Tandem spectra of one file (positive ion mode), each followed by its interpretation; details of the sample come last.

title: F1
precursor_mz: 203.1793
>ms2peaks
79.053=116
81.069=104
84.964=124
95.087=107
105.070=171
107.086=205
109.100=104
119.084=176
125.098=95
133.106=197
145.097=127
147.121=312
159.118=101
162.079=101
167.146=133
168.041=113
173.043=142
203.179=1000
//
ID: The ion is C15H23+. RT 3.8 min.

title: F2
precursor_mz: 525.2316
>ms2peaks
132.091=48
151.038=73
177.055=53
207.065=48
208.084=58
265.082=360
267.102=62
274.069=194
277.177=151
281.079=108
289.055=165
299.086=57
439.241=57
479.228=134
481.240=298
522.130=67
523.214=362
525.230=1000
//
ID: Ion formula probably C24H38NaO11+. This scan alone may not settle the call. RT 3.8 min.
Assigned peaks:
- m/z 177.055 C10H9O3+
- m/z 207.065 C11H11O4+
- m/z 267.102 C17H15O3+
- m/z 274.069 C11H14O8+•
- m/z 277.177 C15H26NaO3+
- m/z 289.055 C11H13O9+
- m/z 479.228 C23H36NaO9+ loss of CH2O2
- m/z 481.240 C23H38NaO9+ loss of CO2
- m/z 525.230 precursor

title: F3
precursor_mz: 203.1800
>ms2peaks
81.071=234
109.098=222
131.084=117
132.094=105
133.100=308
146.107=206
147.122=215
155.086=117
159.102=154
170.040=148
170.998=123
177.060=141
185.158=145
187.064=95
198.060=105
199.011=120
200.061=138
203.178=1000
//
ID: Ion formula probably C15H23+. RT 4.0 min.

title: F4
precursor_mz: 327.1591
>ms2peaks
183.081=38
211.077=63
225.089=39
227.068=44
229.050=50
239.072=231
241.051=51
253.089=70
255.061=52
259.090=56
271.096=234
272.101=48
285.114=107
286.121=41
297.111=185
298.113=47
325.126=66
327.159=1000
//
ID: The ion is C20H23O4+. This scan alone may not settle the call. RT 3.7 min.

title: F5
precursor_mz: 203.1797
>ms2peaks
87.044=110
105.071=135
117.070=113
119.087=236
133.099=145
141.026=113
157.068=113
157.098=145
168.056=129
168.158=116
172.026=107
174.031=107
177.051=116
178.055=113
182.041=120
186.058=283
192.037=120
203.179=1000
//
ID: Ion formula probably C15H23+. This scan alone may not settle the call. Much of the strong signal is not assigned to this ion. RT 3.9 min.

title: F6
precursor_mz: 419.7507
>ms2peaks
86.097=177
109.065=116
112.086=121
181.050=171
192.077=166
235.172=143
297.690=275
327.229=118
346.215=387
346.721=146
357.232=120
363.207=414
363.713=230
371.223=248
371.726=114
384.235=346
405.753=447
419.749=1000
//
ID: Fragments with one fitting formula: 112.086 C5H10N3+, 109.065 C7H9O+, 86.097 C5H12N+. Commonly read as 86.097 (leucine or isoleucine immonium), though other structures fit. RT 3.9 min.

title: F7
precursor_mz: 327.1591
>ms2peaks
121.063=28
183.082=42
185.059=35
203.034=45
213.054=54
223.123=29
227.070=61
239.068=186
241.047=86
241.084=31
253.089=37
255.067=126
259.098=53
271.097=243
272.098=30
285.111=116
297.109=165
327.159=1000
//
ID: The ion is C20H23O4+. This scan alone may not settle the call. RT 3.7 min.

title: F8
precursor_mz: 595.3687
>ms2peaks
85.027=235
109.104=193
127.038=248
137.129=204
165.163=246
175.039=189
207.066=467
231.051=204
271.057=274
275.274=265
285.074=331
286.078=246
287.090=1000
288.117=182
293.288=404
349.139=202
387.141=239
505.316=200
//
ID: The ion is C29H55O12+. This scan alone may not settle the call. RT 4.0 min.

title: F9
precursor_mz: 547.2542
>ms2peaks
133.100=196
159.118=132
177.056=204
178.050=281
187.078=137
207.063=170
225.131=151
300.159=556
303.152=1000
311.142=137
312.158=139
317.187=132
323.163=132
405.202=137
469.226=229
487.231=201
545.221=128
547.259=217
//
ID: The ion is C29H39O10+. This scan alone may not settle the call. RT 3.7 min.

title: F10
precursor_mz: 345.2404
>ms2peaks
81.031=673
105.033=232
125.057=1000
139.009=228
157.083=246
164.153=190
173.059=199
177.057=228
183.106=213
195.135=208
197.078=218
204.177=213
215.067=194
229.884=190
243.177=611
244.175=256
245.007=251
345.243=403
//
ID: Ion formula probably C20H34NaO3+. RT 3.8 min.

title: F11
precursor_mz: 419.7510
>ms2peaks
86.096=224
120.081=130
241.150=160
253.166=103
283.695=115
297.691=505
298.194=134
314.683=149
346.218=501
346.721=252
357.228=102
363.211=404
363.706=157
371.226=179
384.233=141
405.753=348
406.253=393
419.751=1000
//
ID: Fragments with one fitting formula: 120.081 C8H10N+, 86.096 C5H12N+. Commonly read as 120.081 (phenylalanine immonium), 86.096 (leucine or isoleucine immonium), though other structures fit. RT 3.8 min.

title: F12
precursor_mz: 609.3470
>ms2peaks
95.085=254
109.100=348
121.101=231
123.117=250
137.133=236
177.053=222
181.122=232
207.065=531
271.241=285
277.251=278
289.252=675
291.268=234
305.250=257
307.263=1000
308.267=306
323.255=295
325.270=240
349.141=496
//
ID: Ion formula probably C29H53O13+. Another ion of the same compound would help confirm this. RT 3.6 min.
Assigned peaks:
- m/z 95.085 C7H11+
- m/z 109.100 C8H13+
- m/z 121.101 C9H13+
- m/z 123.117 C9H15+
- m/z 137.133 C10H17+
- m/z 181.122 C11H17O2+
- m/z 207.065 C11H11O4+
- m/z 271.241 C20H31+
- m/z 277.251 C19H33O+
- m/z 289.252 C20H33O+
- m/z 291.268 C20H35O+
- m/z 307.263 C20H35O2+

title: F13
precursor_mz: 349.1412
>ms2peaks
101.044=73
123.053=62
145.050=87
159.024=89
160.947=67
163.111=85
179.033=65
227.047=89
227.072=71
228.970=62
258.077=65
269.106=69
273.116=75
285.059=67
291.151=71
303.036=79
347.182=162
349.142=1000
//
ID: The ion is C20H22NaO4+. Another ion of the same compound would help confirm this. RT 3.9 min.

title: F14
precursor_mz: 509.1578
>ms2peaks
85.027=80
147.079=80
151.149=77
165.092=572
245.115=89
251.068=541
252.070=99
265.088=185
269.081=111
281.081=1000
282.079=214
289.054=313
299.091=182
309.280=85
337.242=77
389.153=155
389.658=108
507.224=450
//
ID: Fragments with one fitting formula: 165.092 C10H13O2+. RT 3.9 min.

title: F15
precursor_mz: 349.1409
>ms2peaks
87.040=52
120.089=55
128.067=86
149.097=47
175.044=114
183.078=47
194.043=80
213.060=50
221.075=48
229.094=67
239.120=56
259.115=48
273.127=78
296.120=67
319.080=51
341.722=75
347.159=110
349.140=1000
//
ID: The ion is C20H22NaO4+. Another ion of the same compound would help confirm this. RT 3.9 min.

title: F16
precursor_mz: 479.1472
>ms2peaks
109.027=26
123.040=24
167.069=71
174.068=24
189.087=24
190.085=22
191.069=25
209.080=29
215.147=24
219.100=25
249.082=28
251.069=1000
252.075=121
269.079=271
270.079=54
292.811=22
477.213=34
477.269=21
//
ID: The ion is C28H24NaO6+. This scan alone may not settle the call. RT 4.0 min.
Assigned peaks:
- m/z 167.069 C7H12NaO3+
- m/z 251.069 C14H12NaO3+
- m/z 269.079 C14H14NaO4+

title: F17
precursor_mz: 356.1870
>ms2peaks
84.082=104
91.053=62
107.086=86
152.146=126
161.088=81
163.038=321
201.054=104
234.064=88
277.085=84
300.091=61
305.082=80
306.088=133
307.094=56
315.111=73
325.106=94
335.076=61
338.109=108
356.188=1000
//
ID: Ion formula probably C21H26NO4+. This scan alone may not settle the call. RT 4.0 min.

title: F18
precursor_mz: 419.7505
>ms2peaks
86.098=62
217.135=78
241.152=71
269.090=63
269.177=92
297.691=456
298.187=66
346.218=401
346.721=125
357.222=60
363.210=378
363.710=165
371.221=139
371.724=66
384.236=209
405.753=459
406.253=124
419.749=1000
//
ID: No confident match or formula. RT 3.9 min.

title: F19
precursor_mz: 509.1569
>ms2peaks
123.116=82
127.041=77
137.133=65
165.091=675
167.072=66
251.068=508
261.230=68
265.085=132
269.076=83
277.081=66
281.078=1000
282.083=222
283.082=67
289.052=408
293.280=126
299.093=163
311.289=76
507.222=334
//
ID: Fragments with one fitting formula: 137.133 C10H17+, 123.116 C9H15+. RT 3.9 min.

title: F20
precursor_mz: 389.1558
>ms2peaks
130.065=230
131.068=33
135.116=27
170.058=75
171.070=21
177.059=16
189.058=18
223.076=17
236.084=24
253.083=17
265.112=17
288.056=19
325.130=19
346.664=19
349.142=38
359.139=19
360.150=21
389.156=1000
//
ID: Fragments with one fitting formula: 130.065 C9H8N+. Commonly read as 130.065 (indole methylene), though other structures fit. RT 3.9 min.

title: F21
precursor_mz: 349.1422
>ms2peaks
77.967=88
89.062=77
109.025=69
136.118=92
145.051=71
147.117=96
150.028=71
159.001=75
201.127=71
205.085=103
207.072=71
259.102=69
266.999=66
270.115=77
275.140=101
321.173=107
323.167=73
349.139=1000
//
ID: Ion formula probably C20H22NaO4+. Another ion of the same compound would help confirm this. RT 3.8 min.

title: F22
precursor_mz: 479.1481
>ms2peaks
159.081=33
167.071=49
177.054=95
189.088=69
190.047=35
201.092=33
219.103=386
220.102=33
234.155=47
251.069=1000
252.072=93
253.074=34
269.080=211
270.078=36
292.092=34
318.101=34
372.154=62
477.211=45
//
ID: The ion is C28H24NaO6+. This scan alone may not settle the call. RT 3.9 min.
Assigned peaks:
- m/z 177.054 C10H9O3+
- m/z 189.088 C10H14NaO2+
- m/z 219.103 C13H15O3+

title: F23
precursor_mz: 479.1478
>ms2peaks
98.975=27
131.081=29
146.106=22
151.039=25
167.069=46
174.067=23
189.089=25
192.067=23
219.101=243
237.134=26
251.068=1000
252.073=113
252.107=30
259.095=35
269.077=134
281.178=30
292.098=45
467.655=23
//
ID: The ion is C28H24NaO6+. This scan alone may not settle the call. RT 3.9 min.
Assigned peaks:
- m/z 219.101 C13H15O3+
- m/z 251.068 C14H12NaO3+
- m/z 269.077 C14H14NaO4+

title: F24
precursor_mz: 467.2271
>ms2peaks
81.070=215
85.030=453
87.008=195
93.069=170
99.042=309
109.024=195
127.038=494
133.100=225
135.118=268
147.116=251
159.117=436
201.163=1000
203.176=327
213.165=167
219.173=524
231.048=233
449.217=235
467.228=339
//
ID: Ion formula probably C24H35O9+. RT 3.8 min.

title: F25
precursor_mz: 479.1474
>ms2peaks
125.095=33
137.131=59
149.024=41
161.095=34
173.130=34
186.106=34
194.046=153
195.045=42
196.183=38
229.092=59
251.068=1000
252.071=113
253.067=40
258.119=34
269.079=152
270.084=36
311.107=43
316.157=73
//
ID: The ion is C28H24NaO6+. This scan alone may not settle the call. RT 3.8 min.
Assigned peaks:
- m/z 149.024 C8H5O3+
- m/z 195.045 C13H7O2+
- m/z 251.068 C14H12NaO3+
- m/z 253.067 C10H14NaO6+
- m/z 311.107 C22H15O2+ loss of C6H9NaO4

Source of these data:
Organism: Citrus sinensis
Mass spectrometer: maXis 4G
Preparation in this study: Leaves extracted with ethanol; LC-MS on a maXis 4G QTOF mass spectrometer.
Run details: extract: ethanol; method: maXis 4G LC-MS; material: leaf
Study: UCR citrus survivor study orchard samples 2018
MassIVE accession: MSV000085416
